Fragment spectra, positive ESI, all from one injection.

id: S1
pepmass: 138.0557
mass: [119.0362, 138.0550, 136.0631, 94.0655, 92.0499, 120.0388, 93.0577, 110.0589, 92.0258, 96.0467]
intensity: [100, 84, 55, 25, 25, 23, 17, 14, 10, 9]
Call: Composition C7H8NO2+; not identified further. Retention 21 s.

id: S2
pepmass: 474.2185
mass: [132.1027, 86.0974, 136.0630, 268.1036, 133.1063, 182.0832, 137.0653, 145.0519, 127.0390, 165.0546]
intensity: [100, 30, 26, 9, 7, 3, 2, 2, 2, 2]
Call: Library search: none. No formula scored well. Small ions: 86.0974 C5H12N+. Often a marker: 86.0974 (leucine or isoleucine immonium); isomers are possible. Retention 22 s.

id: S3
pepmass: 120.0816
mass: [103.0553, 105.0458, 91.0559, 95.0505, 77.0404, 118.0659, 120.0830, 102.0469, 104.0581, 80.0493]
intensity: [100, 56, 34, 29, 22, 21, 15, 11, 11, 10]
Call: Composition C8H10N+; not identified further. May be an in-source fragment. Retention 30 s.

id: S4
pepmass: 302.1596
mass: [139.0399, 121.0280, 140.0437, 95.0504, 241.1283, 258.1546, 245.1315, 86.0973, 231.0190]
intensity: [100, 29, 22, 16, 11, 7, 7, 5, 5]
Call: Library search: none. No formula scored well. Small ions: 95.0504 C6H7O+, 86.0973 C5H12N+. Retention 45 s.

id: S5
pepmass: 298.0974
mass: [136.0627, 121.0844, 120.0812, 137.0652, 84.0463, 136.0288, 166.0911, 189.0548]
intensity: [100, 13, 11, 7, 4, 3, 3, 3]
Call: [M+H]+ of C11H15N5O3S; probably 5'-methylthioadenosine, CSCC1OC(n2cnc3c(N)ncnc32)C(O)C1O or a near isomer. Likely class: 5'-deoxyribonucleosides. Estimated probability 0.73. Retention 61 s.
Possible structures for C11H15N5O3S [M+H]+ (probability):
5'-methylthioadenosine, CSCC1OC(n2cnc3c(N)ncnc32)C(O)C1O, p=37%
other, p=63%
Peak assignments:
136.0627: C5H6N5+
120.0812: C8H10N+

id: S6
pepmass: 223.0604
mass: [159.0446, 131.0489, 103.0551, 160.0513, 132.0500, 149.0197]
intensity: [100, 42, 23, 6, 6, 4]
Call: Ion C11H11O5+, likely [M+H]+ of C11H10O5; structure open. Estimated probability 0.80. Retention 171 s.
Possible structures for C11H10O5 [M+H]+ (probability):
2-Succinylbenzoate, O=C(O)CCC(=O)c1ccccc1C(=O)O, p=30%
other, p=70%
Peak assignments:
159.0446: C10H7O2+
103.0551: C8H7+

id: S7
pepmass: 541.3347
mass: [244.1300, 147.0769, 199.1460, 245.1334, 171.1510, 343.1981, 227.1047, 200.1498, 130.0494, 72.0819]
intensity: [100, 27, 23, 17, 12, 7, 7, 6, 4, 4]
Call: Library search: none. No formula scored well. Small ions: 171.1510 C9H19N2O+, 147.0769 C5H11N2O3+. Retention 183 s.

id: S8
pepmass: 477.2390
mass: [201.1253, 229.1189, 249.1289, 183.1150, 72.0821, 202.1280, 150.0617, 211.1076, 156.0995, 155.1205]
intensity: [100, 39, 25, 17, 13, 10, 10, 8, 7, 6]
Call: Best ion formula, uncertain: C20H37N4O7S+. Estimated probability 0.73. Retention 185 s.
Peak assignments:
229.1189: C10H17N2O4+
201.1253: C9H17N2O3+
183.1150: C9H15N2O2+
72.0821: C4H10N+

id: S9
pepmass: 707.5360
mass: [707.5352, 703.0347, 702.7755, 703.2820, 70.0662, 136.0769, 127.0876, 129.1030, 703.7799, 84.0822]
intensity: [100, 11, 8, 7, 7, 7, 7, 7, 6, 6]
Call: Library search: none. No formula scored well. Small ions: 136.0769 C8H10NO+, 127.0876 C6H11N2O+, 84.0822 C5H10N+, 70.0662 C4H8N+. Often a marker: 136.0769 (tyrosine immonium), 84.0822 (lysine or pipecolate immonium), 70.0662 (proline immonium); isomers are possible. Retention 194 s.

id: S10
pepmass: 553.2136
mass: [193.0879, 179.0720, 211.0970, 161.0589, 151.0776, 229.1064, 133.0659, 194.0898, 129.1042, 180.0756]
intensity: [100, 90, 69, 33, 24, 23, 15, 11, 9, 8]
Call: Best ion formula, uncertain: C23H37O15+. Likely class: Prenol lipids. Estimated probability 0.77. Retention 200 s.
Peak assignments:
211.0970: C11H15O4+
193.0879: C11H13O3+
179.0720: C10H11O3+
133.0659: C9H9O+

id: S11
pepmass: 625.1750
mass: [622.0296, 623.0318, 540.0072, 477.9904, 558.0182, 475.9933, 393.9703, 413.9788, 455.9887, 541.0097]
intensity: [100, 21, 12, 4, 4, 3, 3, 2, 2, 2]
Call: Composition C28H33O16+; not identified further. Much of the strong signal is not assigned to this ion. Retention 208 s.

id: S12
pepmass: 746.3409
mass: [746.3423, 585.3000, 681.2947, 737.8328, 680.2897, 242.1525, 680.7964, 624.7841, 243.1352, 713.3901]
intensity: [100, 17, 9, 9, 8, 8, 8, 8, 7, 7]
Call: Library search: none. No formula scored well. Retention 208 s.

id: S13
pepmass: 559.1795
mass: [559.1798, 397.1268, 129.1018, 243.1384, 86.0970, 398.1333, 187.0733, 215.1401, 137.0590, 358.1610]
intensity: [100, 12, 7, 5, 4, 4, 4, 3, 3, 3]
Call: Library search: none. No formula scored well. Precursor loses C6H10O5 to 397.1268. Small ions: 86.0970 C5H12N+. Often a marker: 86.0970 (leucine or isoleucine immonium); isomers are possible. Retention 208 s.

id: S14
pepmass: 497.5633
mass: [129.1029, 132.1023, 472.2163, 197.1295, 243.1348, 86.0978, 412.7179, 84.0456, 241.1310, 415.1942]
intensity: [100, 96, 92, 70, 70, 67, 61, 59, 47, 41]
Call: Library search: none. No formula scored well. Small ions: 86.0978 C5H12N+, 84.0456 C4H6NO+. Often a marker: 86.0978 (leucine or isoleucine immonium), 84.0456 (glutamate or glutamine fragment); isomers are possible. Retention 209 s.

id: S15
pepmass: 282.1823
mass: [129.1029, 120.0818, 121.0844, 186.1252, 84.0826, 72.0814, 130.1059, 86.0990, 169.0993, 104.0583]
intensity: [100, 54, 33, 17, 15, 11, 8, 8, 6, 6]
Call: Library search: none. Candidate ion formulas, none certain: C14H24N3O3+ (64% of fragment height). Top candidate: [M+H]+ of C14H23N3O3. Under C14H24N3O3+: peaks explained: 186.1252 C8H16N3O2+, 129.1029 C6H13N2O+, 120.0818 C8H10N+, 72.0814 C4H10N+. Retention 209 s.

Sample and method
Source given for the study: food metagenome
MS platform: maXis
Preparation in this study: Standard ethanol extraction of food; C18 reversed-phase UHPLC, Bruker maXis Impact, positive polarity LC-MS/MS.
Method: C18 RP-UHPLC, maXis Impact, positive LC-MS/MS
Extract: ethanol
Material: Hummus
Study: GFOP - Food - Plate13 complex
MassIVE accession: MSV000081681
